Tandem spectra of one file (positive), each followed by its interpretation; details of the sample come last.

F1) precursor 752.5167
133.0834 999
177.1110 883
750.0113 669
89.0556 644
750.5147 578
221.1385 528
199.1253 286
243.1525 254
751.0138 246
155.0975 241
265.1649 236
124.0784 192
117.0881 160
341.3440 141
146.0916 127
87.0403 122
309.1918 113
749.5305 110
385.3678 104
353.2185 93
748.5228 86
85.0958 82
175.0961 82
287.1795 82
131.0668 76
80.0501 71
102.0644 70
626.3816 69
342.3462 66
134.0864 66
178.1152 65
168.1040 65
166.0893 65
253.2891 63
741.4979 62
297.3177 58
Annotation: Tentative composition C40H76NNaO8P+. Another ion of the same compound would help confirm this. It comes off at 5.8 min.

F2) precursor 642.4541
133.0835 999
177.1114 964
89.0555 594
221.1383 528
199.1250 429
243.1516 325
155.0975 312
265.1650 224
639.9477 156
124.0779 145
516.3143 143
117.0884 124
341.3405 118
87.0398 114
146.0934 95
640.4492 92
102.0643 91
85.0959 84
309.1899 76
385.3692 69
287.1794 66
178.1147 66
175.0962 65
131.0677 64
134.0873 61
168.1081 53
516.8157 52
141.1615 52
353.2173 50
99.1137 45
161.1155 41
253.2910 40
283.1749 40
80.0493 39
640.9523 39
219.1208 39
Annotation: Fragments with one fitting formula: 141.1615 C10H21+, 102.0643 C3H8N3O+. Formula: undetermined. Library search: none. It comes off at 5.8 min.

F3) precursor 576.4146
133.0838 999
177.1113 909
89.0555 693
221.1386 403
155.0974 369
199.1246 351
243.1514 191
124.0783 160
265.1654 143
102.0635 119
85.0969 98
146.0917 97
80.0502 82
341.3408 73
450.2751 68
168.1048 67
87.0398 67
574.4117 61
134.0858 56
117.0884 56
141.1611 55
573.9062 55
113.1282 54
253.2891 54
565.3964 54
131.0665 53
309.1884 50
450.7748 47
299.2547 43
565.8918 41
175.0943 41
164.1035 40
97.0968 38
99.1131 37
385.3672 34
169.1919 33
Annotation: Tentative composition C30H58NO9+. The call may need more than this one scan. It comes off at 5.9 min.
Peak assignments: m/z 133.0838 C6H13O3+; m/z 175.0943 C8H15O4+; m/z 177.1113 C8H17O4+; m/z 221.1386 C10H21O5+; m/z 253.2891 C18H37+; m/z 265.1654 C12H25O6+; m/z 299.2547 C18H35O3+; m/z 309.1884 C14H29O7+; m/z 341.3408 C22H45O2+
Structure candidates for C30H54O9 [M+NH4]+, most likely first: CCCCCCCCc1ccc(OCCOCCOCCOCCOCCOCCOCCOCCO)cc1: 0.06; Anapoe-X-114, CC(C)(C)CC(C)(C)c1ccc(OCCOCCOCCOCCOCCOCCOCCOCCO)cc1: 0.05; other: 0.89

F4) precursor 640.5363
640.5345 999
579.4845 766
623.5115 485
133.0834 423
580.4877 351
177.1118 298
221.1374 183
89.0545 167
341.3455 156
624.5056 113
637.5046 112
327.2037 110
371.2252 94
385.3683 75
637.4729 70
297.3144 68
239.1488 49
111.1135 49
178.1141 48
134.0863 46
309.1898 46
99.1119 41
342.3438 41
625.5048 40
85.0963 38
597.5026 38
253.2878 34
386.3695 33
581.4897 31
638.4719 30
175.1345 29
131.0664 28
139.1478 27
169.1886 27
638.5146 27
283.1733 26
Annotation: [M+NH4]+ of C34H70O9; a weak lead is CCCCCCCCCCCCCCCCCCOCCOCCOCCOCCOCCOCCOCCOCCO or something close to it. Class: Organooxygen compounds. It comes off at 6.1 min.
Peak assignments: m/z 239.1488 C10H23O6+; m/z 253.2878 C18H37+; m/z 297.3144 C20H41O+; m/z 309.1898 C14H29O7+; m/z 371.2252 C16H35O9+; m/z 579.4845 C32H67O8+ (C2H7NO lost); m/z 623.5115 C34H71O9+ (NH3 lost); m/z 624.5056 C33H70NO9+ (CH4 lost); m/z 640.5345 precursor
Structure candidates for C34H70O9 [M+NH4]+, most likely first: CCCCCCCCCCCCCCCCCCOCCOCCOCCOCCOCCOCCOCCOCCO: 0.43; other: 0.57

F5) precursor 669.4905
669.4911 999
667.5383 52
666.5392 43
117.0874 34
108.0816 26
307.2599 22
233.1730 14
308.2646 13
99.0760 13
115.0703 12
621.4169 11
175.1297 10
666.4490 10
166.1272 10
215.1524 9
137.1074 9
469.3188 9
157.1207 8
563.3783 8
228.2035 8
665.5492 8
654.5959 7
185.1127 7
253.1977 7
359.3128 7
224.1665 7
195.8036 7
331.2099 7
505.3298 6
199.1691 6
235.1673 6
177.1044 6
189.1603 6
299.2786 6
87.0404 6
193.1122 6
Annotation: Fragments with one fitting formula: 137.1074 C8H13N2+, 108.0816 C7H10N+. Formula: undetermined. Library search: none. It comes off at 6.5 min.

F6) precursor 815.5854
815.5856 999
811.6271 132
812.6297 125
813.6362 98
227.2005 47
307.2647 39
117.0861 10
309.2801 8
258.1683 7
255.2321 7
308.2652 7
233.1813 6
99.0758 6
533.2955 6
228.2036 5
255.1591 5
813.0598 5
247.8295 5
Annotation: Tentative composition C47H85NaO7P+. Another ion of the same compound would help confirm this. It comes off at 6.6 min.

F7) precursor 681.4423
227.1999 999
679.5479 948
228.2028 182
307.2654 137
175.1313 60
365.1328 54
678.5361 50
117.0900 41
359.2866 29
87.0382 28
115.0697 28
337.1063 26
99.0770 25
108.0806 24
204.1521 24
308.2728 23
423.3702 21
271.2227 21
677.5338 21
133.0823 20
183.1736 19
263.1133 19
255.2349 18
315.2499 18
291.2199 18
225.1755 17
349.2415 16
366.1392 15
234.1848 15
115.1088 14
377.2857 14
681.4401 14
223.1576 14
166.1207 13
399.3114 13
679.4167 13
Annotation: Tentative composition C34H65O13+. It comes off at 6.7 min.

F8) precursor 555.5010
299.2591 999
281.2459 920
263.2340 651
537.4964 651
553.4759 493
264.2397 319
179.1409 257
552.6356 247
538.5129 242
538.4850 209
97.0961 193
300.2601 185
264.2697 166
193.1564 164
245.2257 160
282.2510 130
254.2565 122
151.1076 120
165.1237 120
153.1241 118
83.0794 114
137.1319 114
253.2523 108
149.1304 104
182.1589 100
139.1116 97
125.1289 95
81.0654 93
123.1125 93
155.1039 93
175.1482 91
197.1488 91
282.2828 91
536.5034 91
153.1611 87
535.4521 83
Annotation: Tentative composition C34H67O5+. It comes off at 6.9 min.

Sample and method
Sample origin: Homo sapiens
Acquired on: maXis
Material: skin
Clinical group: healthy
Dataset: DrugMetabolism
Tags: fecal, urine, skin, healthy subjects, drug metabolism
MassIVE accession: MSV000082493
